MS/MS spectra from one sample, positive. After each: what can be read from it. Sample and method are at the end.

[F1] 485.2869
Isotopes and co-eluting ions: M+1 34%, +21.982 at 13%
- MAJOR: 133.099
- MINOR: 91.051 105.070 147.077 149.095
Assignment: Best ion formula, uncertain: C29H41O6+. This ion alone may not settle the call. Some main peaks are unassigned, so the spectrum may be mixed. Eluted at 0.5 min.

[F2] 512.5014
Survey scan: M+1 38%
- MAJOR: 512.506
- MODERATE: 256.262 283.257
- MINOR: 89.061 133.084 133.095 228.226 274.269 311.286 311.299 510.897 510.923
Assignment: Best ion formula, uncertain: C32H66NO3+. This scan alone may not settle the call. Eluted at 0.5 min.
Fragment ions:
- m/z 512.506 C32H66NO3+ (precursor)
- m/z 256.262 C16H34NO+

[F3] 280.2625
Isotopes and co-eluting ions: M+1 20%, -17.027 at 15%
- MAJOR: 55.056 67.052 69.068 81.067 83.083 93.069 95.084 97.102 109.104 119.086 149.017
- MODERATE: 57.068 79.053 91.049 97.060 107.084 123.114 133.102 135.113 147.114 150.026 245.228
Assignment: Ion formula C18H34NO+; adduct and structure open. This ion alone may not settle the call. Some main peaks are unassigned, so the spectrum may be mixed. Eluted at 0.5 min.

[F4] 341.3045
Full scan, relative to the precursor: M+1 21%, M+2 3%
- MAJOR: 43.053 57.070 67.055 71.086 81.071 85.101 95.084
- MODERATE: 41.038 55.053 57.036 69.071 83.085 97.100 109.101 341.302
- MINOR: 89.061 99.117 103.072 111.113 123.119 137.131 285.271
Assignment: Tentatively the lipid MG 18:0 (C21H42O4, [M+H-H2O]+). Eluted at 0.5 min.
Fragment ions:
- m/z 341.302 C21H41O3+ (precursor)
- m/z 137.131 C10H17+
- m/z 109.101 C8H13+
- m/z 99.117 C7H15+
- m/z 97.100 C7H13+
- m/z 85.101 C6H13+
- m/z 83.085 C6H11+
- m/z 81.071 C6H9+
- m/z 71.086 C5H11+
- m/z 69.071 C5H9+
- m/z 67.055 C5H7+
- m/z 57.070 C4H9+
- m/z 55.053 C4H7+
- m/z 43.053 C3H7+
- m/z 41.038 C3H5+

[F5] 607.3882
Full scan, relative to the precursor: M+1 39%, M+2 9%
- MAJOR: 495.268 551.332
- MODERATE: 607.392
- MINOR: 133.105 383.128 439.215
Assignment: Ion C38H56O4P+, likely [M+H]+ of C38H55O4P; structure open. This scan alone may not settle the call. Eluted at 0.5 min.
Fragment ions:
- m/z 607.392 C38H56O4P+ (precursor)
- m/z 551.332 C34H48O4P+ (C4H8 lost)
- m/z 495.268 C30H40O4P+ (C8H16 lost)
Candidates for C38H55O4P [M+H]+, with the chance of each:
- CC(C)(C)c1ccc(OP(=O)(Oc2ccc(C(C)(C)C)cc2C(C)(C)C)Oc2ccc(C(C)(C)C)cc2C(C)(C)C)cc1 (in silico), p=0.12
- none of these, p=0.88

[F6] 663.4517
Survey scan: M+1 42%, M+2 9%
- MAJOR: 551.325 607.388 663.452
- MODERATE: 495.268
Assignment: [M+H]+ of C42H63O4P, probably Tris(2,4-di-tert-butylphenyl)phosphate, CC(C)(C)c1ccc(OP(=O)(Oc2ccc(C(C)(C)C)cc2C(C)(C)C)Oc2ccc(C(C)(C)C)cc2C(C)(C)C)c(C(C)(C)C)c1. Likely class: Organic phosphoric acids and derivatives. Eluted at 0.5 min.
Fragment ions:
- m/z 663.452 C42H64O4P+ (precursor)
- m/z 607.388 C38H56O4P+ (C4H8 lost)
- m/z 551.325 C34H48O4P+ (C8H16 lost)
- m/z 495.268 C30H40O4P+ (C12H24 lost)
Candidates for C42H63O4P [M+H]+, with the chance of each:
- Tris(2,4-di-tert-butylphenyl)phosphate, CC(C)(C)c1ccc(OP(=O)(Oc2ccc(C(C)(C)C)cc2C(C)(C)C)Oc2ccc(C(C)(C)C)cc2C(C)(C)C)c(C(C)(C)C)c1, p=0.78
- none of these, p=0.22

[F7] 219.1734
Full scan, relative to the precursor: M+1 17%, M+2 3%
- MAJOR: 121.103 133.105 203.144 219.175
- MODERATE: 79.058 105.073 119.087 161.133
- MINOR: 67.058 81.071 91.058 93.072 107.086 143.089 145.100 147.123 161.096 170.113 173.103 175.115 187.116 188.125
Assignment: Best ion formula, uncertain: C15H23O+. The call may need more than this one scan. Eluted at 0.5 min.

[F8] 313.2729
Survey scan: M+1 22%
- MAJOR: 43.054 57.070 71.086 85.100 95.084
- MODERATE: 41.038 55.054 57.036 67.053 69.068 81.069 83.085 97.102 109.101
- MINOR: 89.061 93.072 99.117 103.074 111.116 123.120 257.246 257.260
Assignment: Probably MG 16:0, C19H38O4, as [M+H-H2O]+. Eluted at 0.5 min.
Fragment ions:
- m/z 257.246 C16H33O2+ (C3H4O lost)
- m/z 109.101 C8H13+
- m/z 103.074 C5H11O2+
- m/z 97.102 C7H13+
- m/z 85.100 C6H13+
- m/z 83.085 C6H11+
- m/z 81.069 C6H9+
- m/z 71.086 C5H11+
- m/z 67.053 C5H7+
- m/z 57.070 C4H9+
- m/z 55.054 C4H7+
- m/z 43.054 C3H7+
- m/z 41.038 C3H5+

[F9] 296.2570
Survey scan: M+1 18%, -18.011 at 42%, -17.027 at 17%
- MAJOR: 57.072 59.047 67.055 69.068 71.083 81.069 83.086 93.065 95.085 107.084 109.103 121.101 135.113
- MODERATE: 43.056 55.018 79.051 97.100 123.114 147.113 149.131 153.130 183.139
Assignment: Ion formula C18H34NO2+; adduct and structure open. This scan alone may not settle the call. Some main peaks are unassigned, so the spectrum may be mixed. Eluted at 0.5 min.

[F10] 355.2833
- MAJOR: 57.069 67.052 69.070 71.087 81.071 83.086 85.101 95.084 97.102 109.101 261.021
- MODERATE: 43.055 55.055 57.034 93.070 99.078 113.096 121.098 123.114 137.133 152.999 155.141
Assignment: Best ion formula, uncertain: C21H39O4+. Eluted at 0.5 min.
Fragment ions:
- m/z 155.141 C10H19O+
- m/z 137.133 C10H17+
- m/z 113.096 C7H13O+
- m/z 109.101 C8H13+
- m/z 97.102 C7H13+
- m/z 93.070 C7H9+
- m/z 85.101 C6H13+
- m/z 83.086 C6H11+
- m/z 81.071 C6H9+
- m/z 71.087 C5H11+
- m/z 69.070 C5H9+
- m/z 57.069 C4H9+
- m/z 57.034 C3H5O+
- m/z 55.055 C4H7+
- m/z 43.055 C3H7+

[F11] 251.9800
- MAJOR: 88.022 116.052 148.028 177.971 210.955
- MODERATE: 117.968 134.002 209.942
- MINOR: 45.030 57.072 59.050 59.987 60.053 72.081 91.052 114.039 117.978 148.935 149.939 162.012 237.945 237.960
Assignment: No confident match or formula. Eluted at 0.5 min.

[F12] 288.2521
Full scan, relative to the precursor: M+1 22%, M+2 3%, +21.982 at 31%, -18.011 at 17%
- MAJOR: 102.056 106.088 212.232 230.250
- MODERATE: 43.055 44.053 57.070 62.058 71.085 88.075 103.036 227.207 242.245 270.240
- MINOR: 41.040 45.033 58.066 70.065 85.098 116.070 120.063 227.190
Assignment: Ion formula C16H34NO3+; adduct and structure open. This scan alone may not settle the call. Eluted at 0.5 min.

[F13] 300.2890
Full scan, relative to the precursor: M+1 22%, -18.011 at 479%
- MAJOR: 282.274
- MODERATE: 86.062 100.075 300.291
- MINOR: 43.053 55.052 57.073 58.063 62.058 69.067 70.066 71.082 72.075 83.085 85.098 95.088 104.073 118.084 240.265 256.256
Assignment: Ion formula C18H38NO2+; adduct and structure open. This scan alone may not settle the call. Eluted at 0.5 min.

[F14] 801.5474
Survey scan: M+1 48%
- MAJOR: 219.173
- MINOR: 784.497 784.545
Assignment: [M+NH4]+ of C48H69N3O6; a weak lead is Irganox 3114, CC(C)(C)c1cc(Cn2c(=O)n(Cc3cc(C(C)(C)C)c(O)c(C(C)(C)C)c3)c(=O)n(Cc3cc(C(C)(C)C)c(O)c(C(C)(C)C)c3)c2=O)cc(C(C)(C)C)c1O or something close to it. Eluted at 0.6 min.
Fragment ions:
- m/z 219.173 C15H23O+
Candidates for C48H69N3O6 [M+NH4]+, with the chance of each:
- Irganox 3114, CC(C)(C)c1cc(Cn2c(=O)n(Cc3cc(C(C)(C)C)c(O)c(C(C)(C)C)c3)c(=O)n(Cc3cc(C(C)(C)C)c(O)c(C(C)(C)C)c3)c2=O)cc(C(C)(C)C)c1O, p=0.44
- none of these, p=0.56

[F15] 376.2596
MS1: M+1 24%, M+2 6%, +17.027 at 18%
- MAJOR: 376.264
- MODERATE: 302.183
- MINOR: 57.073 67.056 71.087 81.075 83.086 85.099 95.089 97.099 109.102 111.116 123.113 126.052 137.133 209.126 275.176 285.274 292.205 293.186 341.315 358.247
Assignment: Mass differences fit H2O to 358.247. Fragments with one fitting formula: 137.133 C10H17+, 111.116 C8H15+, 109.102 C8H13+, 83.086 C6H11+. Tentative formulas, best first: C21H34N3O3+ 0.44. Eluted at 0.6 min.

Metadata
Sample origin: Homo sapiens
Mass spectrometer: ABI Sciex 6600 TripleTOF
Material: Cultured cells
Strain: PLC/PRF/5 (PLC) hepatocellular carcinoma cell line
Genotype: wild type
Sample: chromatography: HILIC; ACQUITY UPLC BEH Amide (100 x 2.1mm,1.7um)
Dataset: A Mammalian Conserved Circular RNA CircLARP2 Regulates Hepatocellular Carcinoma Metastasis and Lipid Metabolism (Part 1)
